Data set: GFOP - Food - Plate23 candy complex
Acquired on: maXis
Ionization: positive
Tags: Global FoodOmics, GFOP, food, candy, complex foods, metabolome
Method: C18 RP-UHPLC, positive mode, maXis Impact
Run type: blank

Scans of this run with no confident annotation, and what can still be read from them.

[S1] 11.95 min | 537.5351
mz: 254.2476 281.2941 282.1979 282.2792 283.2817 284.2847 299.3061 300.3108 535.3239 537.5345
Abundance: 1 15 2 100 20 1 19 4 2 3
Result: [M+H]+ of C34H68N2O2; a weak lead is N-[2-(hexadecanoylamino)ethyl]hexadecanamide, CCCCCCCCCCCCCCCC(=O)NCCNC(=O)CCCCCCCCCCCCCCC or something close to it.
Candidates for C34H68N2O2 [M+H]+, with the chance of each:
N-[2-(hexadecanoylamino)ethyl]hexadecanamide, CCCCCCCCCCCCCCCC(=O)NCCNC(=O)CCCCCCCCCCCCCCC (68%)
something else (32%)
Peak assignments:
281.2941: C18H37N2+
282.2792: C18H36NO+
299.3061: C18H39N2O+
537.5345: C34H69N2O2+ precursor

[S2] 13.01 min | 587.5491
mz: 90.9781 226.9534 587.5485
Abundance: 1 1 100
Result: [M+Na]+ of C36H72N2O2; a weak lead is N-[2-(hexadecanoylamino)ethyl]octadecanamide, CCCCCCCCCCCCCCCCCC(=O)NCCNC(=O)CCCCCCCCCCCCCCC or something close to it. Another ion of the same compound would help confirm this.

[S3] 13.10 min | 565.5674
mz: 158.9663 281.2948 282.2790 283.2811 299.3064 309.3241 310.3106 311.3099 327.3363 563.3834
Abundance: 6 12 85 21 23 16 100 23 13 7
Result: [M+H]+ of C36H72N2O2; probably N-[2-(hexadecanoylamino)ethyl]octadecanamide, CCCCCCCCCCCCCCCCCC(=O)NCCNC(=O)CCCCCCCCCCCCCCC or a near isomer. Likely class: Fatty Acyls.
Candidates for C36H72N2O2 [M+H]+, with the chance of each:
N-[2-(hexadecanoylamino)ethyl]octadecanamide, CCCCCCCCCCCCCCCCCC(=O)NCCNC(=O)CCCCCCCCCCCCCCC (73%)
something else (27%)
Peak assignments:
281.2948: C18H37N2+
282.2790: C18H36NO+
299.3064: C18H39N2O+
309.3241: C20H41N2+
310.3106: C20H40NO+
327.3363: C20H43N2O+

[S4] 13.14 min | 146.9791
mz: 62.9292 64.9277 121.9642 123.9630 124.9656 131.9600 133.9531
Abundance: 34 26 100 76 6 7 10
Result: Likely inorganic or metal-containing ion.

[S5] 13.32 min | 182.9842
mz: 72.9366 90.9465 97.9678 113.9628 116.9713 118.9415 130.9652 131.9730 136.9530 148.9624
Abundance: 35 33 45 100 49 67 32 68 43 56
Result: Likely inorganic or metal-containing ion.
